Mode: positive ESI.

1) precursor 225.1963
DOMINANT: 225.196 [precursor]
INTERMEDIATE: 73.040 [C2H5N2O+ loss of C11H20]
MINOR: 81.070 [C6H9+ loss of C7H16N2O], 83.086 [C6H11+ loss of C7H14N2O], 84.960, 90.977, 95.086 [C7H11+ loss of C6H14N2O], 100.112 [C6H14N+ loss of C7H11NO], 109.101 [C8H13+ loss of C5H12N2O], 112.112 [C7H14N+ loss of C6H11NO], 114.957, 117.980, 143.959, 143.997, 155.118 [C8H15N2O+ loss of C5H10], 161.970, 162.008, 165.164 [C12H21+ loss of CH4N2O]
What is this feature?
Ion formula probably C13H25N2O+. The call may need more than this one scan. It comes off at 4.3 min.

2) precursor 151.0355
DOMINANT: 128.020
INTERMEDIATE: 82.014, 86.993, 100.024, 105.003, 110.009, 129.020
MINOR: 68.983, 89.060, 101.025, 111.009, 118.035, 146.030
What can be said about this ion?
Probably not a sample metabolite as such: magnesium adduct ion, MgC5H7N2O2+. It comes off at 4.2 min.

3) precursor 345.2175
DOMINANT: 285.196 [C18H25N2O+ loss of C2H4O2], 345.217 [precursor]
INTERMEDIATE: 146.060 [C9H8NO+ loss of C11H21NO2], 147.056 [C8H7N2O+ loss of C12H22O2], 219.076 [C11H11N2O3+ loss of C9H18], 284.201 [C19H26NO+ loss of CH3NO2], 286.200
MINOR: 60.045 [C2H6NO+], 89.060, 90.977, 91.891, 161.071 [C9H9N2O+ loss of C11H20O2], 172.039 [C10H6NO2+ loss of C10H23NO], 205.061 [C10H9N2O3+ loss of C10H20], 206.069, 207.077 [C10H11N2O3+ loss of C10H18], 313.154, 328.322
Annotation?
C20H29N2O3+; most likely C20H28N2O3 as [M+H]+. No structure assigned. It comes off at 4.4 min.

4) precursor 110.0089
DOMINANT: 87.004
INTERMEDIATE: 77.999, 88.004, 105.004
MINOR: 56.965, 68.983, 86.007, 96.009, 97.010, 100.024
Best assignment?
Probably not a sample metabolite as such: magnesium adduct ion, MgC3H4NO2+. It comes off at 4.1 min.

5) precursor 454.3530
DOMINANT: 385.310
INTERMEDIATE: 95.086 [C7H11+], 107.086 [C8H11+], 109.101 [C8H13+], 111.081 [C7H11O+], 129.091 [C7H13O2+], 135.117 [C10H15+], 145.101 [C11H13+], 147.117 [C11H15+], 159.117 [C12H15+], 213.164 [C16H21+], 227.180 [C17H23+], 253.195, 323.273 [C24H35+ loss of C2H13NO5], 349.289, 367.300, 401.305 [C26H41O3+ loss of 2 H2O + NH3], 403.321
Annotation?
Ion formula probably C26H48NO5+. It comes off at 4.1 min.

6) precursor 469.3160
DOMINANT: 81.070 [C6H9+], 93.070 [C7H9+], 95.086 [C7H11+], 99.081 [C6H11O+], 107.086 [C8H11+], 109.101 [C8H13+], 133.102 [C10H13+], 381.315, 399.326, 417.337
INTERMEDIATE: 69.070 [C5H9+], 85.065 [C5H9O+], 119.086 [C9H11+], 121.101 [C9H13+], 135.117 [C10H15+], 145.102 [C11H13+], 147.117 [C11H15+], 159.117 [C12H15+]
What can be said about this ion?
Ion formula probably C26H45O7+. Another ion of the same compound would help confirm this. It comes off at 4.3 min.

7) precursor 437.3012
DOMINANT: 204.175 [C14H22N+], 267.207 [C15H27N2O2+ loss of C9H14O3], 276.196 [C17H26NO2+ loss of C7H15NO3]
INTERMEDIATE: 71.086 [C5H11+], 84.081 [C5H10N+], 275.212 [C17H27N2O+ loss of C7H14O4], 277.199, 321.218 [C18H29N2O3+ loss of C6H12O2], 339.228 [C18H31N2O4+ loss of C6H10O], 437.302 [precursor]
MINOR: 97.101 [C7H13+], 107.086 [C8H11+], 125.097 [C8H13O+], 130.087 [C6H12NO2+], 205.179, 258.185 [C17H24NO+ loss of C7H17NO4], 268.210, 340.232
Which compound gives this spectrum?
Ion formula probably C24H41N2O5+. It comes off at 4.2 min.

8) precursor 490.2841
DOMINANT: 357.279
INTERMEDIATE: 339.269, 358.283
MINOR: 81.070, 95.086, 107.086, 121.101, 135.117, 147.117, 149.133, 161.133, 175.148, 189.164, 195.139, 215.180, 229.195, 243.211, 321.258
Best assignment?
The ion is C24H44NO7S+. It comes off at 4.3 min.

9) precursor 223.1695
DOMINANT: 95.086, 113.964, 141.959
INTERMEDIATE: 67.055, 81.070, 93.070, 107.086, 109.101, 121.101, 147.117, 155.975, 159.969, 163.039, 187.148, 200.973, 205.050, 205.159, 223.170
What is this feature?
Ion formula probably C14H23O2+. It comes off at 4.3 min.

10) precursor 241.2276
DOMINANT: 73.040 [C2H5N2O+ loss of C12H24], 241.228 [precursor]
INTERMEDIATE: 61.040, 69.070 [C5H9+ loss of C9H20N2O]
MINOR: 55.055 [C4H7+ loss of C10H22N2O], 83.086 [C6H11+ loss of C8H18N2O], 97.101 [C7H13+ loss of C7H16N2O], 111.117 [C8H15+ loss of C6H14N2O], 159.969, 198.222 [C13H28N+ loss of HNCO]
Annotation?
C14H29N2O+; most likely C14H28N2O as [M+H]+. No structure assigned. It comes off at 4.2 min.
Candidates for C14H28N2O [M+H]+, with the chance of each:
  4-undecylimidazolidin-2-one, CCCCCCCCCCCC1CNC(=O)N1 0.08
  5,5-dipentyl-1,3-diazinan-2-one, CCCCCC1(CCCCC)CNC(=O)NC1 0.07
  4,5,6-tri(propan-2-yl)-1,3-diazepan-2-one, CC(C)C1CNC(=O)NC(C(C)C)C1C(C)C 0.04
  CCCCCC1(CCCCC)CCNC(=O)N1 (in silico) 0.03
  not listed 0.78

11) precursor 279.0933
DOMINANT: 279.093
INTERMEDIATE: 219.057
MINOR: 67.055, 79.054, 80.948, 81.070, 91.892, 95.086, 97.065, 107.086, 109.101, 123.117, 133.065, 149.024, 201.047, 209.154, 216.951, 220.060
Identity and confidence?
Ion formula probably C18H16OP+. This scan alone may not settle the call. It comes off at 4.2 min.

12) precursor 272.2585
DOMINANT: 254.248 [C16H32NO+ loss of H2O]
INTERMEDIATE: 90.977, 100.076 [C5H10NO+ loss of C11H24O], 255.251, 272.258 [precursor]
MINOR: 57.070 [C4H9+], 81.070 [C6H9+ loss of C10H25NO2], 84.960, 86.060 [C4H8NO+ loss of C12H26O], 88.076 [C4H10NO+ loss of C12H24O], 95.086 [C7H11+ loss of C9H23NO2], 106.086 [C4H12NO2+ loss of C12H22], 107.086 [C8H11+ loss of C8H23NO2], 174.900, 192.911, 220.905, 254.212, 256.264
Identity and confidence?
The ion is C16H34NO2+. This scan alone may not settle the call. It comes off at 4.4 min.

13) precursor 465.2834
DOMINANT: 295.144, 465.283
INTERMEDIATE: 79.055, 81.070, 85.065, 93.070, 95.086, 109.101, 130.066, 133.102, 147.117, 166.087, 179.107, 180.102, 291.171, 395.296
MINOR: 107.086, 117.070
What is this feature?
Fragments with one fitting formula: 147.117 C11H15+, 133.102 C10H13+, 130.066 C9H8N+, 117.070 C9H9+, 109.101 C8H13+, 107.086 C8H11+, 95.086 C7H11+, 93.070 C7H9+, 85.065 C5H9O+, 81.070 C6H9+, 79.055 C6H7+. It comes off at 4.2 min.

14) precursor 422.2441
DOMINANT: 130.066 [C9H8N+]
INTERMEDIATE: 168.102 [C9H14NO2+], 180.102 [C10H14NO2+], 293.186 [C16H25N2O3+ loss of C9H7N], 299.139 [C17H19N2O3+ loss of C8H13N]
MINOR: 69.070 [C5H9+], 81.070 [C6H9+], 95.086 [C7H11+], 108.081 [C7H10N+], 109.101 [C8H13+], 131.069, 133.102 [C10H13+], 150.092 [C9H12NO+], 169.106, 239.118 [C15H15N2O+ loss of C10H17NO2], 281.129 [C17H17N2O2+ loss of C8H15NO], 300.143, 387.253
What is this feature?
C25H32N3O3+; most likely C25H31N3O3 as [M+H]+. No structure assigned. It comes off at 4.3 min.

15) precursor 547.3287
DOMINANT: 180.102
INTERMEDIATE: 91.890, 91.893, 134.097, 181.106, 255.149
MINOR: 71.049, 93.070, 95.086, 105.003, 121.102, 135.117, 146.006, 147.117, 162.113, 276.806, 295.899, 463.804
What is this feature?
Fragments with one fitting formula: 162.113 C7H16NO3+, 147.117 C11H15+, 135.117 C10H15+, 134.097 C9H12N+, 121.102 C9H13+, 95.086 C7H11+, 93.070 C7H9+, 71.049 C4H7O+. It comes off at 4.4 min.

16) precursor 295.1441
DOMINANT: 90.977, 295.144 [precursor]
INTERMEDIATE: 67.055 [C5H7+], 71.086 [C5H11+], 79.054 [C6H7+], 81.070 [C6H9+], 83.086 [C6H11+], 95.086 [C7H11+], 97.101 [C7H13+ loss of C11H6N2O2], 99.081 [C6H11O+ loss of C12H8N2O], 107.086 [C8H11+ loss of C10H8N2O2], 121.101 [C9H13+ loss of C9H6N2O2], 133.102 [C10H13+ loss of C8H6N2O2], 135.117 [C10H15+ loss of C8H4N2O2], 158.964, 171.138, 232.928, 277.216
Best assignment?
Ion formula probably C18H19N2O2+. The call may need more than this one scan. It comes off at 4.2 min.
Candidates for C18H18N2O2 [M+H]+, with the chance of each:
  5-(2-phenylbenzimidazol-1-yl)pentanoic acid, O=C(O)CCCCn1c(-c2ccccc2)nc2ccccc21 0.27
  not listed 0.73

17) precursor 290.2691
DOMINANT: 290.269 [precursor]
INTERMEDIATE: 74.060 [C3H8NO+], 166.087, 242.248 [C15H32NO+ loss of CH4O2]
MINOR: 81.070 [C6H9+], 88.076 [C4H10NO+], 91.892, 95.086 [C7H11+ loss of C9H25NO3], 99.081 [C6H11O+ loss of C10H25NO2], 107.086 [C8H11+ loss of C8H25NO3], 109.065 [C7H9O+ loss of C9H27NO2], 109.101 [C8H13+ loss of C8H23NO3], 121.101 [C9H13+ loss of C7H23NO3], 122.082 [C4H12NO3+ loss of C12H24], 123.081 [C8H11O+ loss of C8H25NO2], 130.065, 169.086, 191.143
Which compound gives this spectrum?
Ion formula probably C16H36NO3+. It comes off at 4.3 min.
Candidates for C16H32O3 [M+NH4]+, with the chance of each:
  16-hydroxypalmitic acid, O=C(O)CCCCCCCCCCCCCCCO 0.26
  not listed 0.74

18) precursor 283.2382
DOMINANT: 193.196 [C14H25+ loss of C2H6N2O2], 283.238 [precursor]
INTERMEDIATE: 57.070 [C4H9+], 81.070 [C6H9+], 95.086 [C7H11+ loss of C9H20N2O2], 107.086 [C8H11+ loss of C8H20N2O2], 109.101 [C8H13+ loss of C8H18N2O2], 123.117 [C9H15+ loss of C7H16N2O2], 137.133 [C10H17+ loss of C6H14N2O2], 151.148 [C11H19+ loss of C5H12N2O2], 169.134 [C9H17N2O+ loss of C7H14O], 194.199, 253.228 [C15H29N2O+ loss of CH2O], 254.231, 265.180
MINOR: 73.040 [C2H5N2O+], 89.060, 210.222 [C14H28N+ loss of C2H3NO2]
Annotation?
C16H31N2O2+; most likely C16H30N2O2 as [M+H]+. No structure assigned. It comes off at 4.3 min.

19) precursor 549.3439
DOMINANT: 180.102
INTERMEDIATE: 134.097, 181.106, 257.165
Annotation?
Formula candidates: C32H45N4O4+, score 0.23. Fragments with one fitting formula: 134.097 C9H12N+. It comes off at 4.4 min.

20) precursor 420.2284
DOMINANT: 166.087 [C9H12NO2+], 295.144 [C18H19N2O2+ loss of C7H11NO]
INTERMEDIATE: 130.065 [C9H8N+], 180.102 [C10H14NO2+], 291.170 [C16H23N2O3+ loss of C9H7N], 296.148
MINOR: 167.090, 299.139 [C17H19N2O3+ loss of C8H11N], 303.170 [C17H23N2O3+ loss of C8H7N]
What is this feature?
Ion formula probably C25H30N3O3+. It comes off at 4.2 min.

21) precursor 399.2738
DOMINANT: 81.070 [C6H9+], 107.086 [C8H11+], 133.102 [C10H13+], 135.117 [C10H15+], 357.279
INTERMEDIATE: 93.070 [C7H9+], 95.086 [C7H11+], 99.081 [C6H11O+], 109.101 [C8H13+], 119.086 [C9H11+], 121.101 [C9H13+], 147.117 [C11H15+], 149.133 [C11H17+], 161.133 [C12H17+], 195.139 [C12H19O2+], 243.211, 327.232 [C22H31O2+ loss of H8O4], 399.279 [precursor]
Identity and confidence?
C22H39O6+; most likely C22H38O6 as [M+H]+. No structure assigned. It comes off at 4.3 min.

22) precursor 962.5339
DOMINANT: 357.279 [C24H37O2+]
INTERMEDIATE: 339.269 [C24H35O+], 358.282, 392.316 [C24H42NO3+]
MINOR: 135.117 [C10H15+], 195.139 [C12H19O2+], 215.180 [C16H23+], 243.211 [C18H27+], 321.258 [C24H33+]
What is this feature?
Likely CC(CCC(=O)O)C1CCC2C3CCC4CC(OS(=O)(=O)O)CCC4(C)C3CC(O)C12C or a close isomer (C24H40O7S, [2M+NH4]+). Likely class: Steroids and steroid derivatives. Another ion of the same compound would help confirm this. It comes off at 4.3 min.

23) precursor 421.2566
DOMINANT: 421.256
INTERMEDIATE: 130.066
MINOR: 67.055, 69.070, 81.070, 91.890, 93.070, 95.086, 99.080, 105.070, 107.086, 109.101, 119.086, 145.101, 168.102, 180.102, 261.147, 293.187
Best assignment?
The ion is C22H38NaO6+. Another ion of the same compound would help confirm this. It comes off at 4.4 min.

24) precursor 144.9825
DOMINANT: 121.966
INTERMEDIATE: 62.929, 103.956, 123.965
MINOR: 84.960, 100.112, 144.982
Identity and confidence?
Reads as inorganic or metal-containing ion. It comes off at 4.1 min.

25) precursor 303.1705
DOMINANT: 180.102 [C10H14NO2+ loss of C7H9NO]
INTERMEDIATE: 90.977, 124.076 [C7H10NO+ loss of C10H13NO2], 175.039 [C10H7O3+ loss of C7H16N2], 181.106
MINOR: 176.043
What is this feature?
Ion formula probably C17H23N2O3+. It comes off at 4.2 min.

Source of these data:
Organism: Homo sapiens
Mass spectrometer: Q Exactive
Study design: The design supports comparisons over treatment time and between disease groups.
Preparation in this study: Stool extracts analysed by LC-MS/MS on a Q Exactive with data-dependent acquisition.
Material: feces
Time: week 2
Clinical group: Crohn's disease
Dataset: Untargeted Metabolomics Samples UCSD
Repository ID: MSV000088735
